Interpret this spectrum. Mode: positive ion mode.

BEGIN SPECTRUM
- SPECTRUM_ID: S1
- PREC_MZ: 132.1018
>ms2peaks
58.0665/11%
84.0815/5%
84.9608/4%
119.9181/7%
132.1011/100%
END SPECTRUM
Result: Composition C6H14NO2+; not identified further. This scan alone may not settle the call. Retention time: 0.2 min.

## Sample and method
Sample origin: Acinonyx jubatus
Mass spectrometer: maXis
Sample metadata: extract: 50% methanol; method: C18 UHPLC, maXis Q-TOF, positive mode; treatment: diet transition phase 2; material: feces
Data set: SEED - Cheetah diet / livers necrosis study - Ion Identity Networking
